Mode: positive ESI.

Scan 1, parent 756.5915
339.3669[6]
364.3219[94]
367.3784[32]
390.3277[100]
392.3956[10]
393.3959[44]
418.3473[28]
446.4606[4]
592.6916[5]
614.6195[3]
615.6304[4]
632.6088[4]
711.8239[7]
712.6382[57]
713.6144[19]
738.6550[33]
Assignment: Ion formula probably C43H83NO7P+. This scan alone may not settle the call. Estimated probability 0.79. Retention time: 23.3 min.
Peak assignments: 364.3219 C23H42NO2+

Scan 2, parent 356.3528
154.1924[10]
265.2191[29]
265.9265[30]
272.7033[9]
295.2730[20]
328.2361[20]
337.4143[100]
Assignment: Ion formula probably C22H46NO2+. Some main peaks are unassigned, so the spectrum may be mixed. Retention time: 23.3 min.

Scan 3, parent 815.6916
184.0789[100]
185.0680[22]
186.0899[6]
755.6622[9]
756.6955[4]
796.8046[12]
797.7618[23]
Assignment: Ion formula probably C47H94N2O6P+. What was isolated is the M+2 isotope of that ion. Retention time: 23.4 min.

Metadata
Sample origin: Homo sapiens
Mass spectrometer: LTQ Orbitrap Velos
Study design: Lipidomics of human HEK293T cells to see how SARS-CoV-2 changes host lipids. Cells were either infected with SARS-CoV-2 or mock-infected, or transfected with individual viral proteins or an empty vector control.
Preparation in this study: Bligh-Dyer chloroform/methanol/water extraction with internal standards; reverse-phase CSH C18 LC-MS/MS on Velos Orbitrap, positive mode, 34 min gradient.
Sample metadata: time: 48 h; strain: HEK293T; treatment: viral protein NSP10 plasmid; material: cells
Project: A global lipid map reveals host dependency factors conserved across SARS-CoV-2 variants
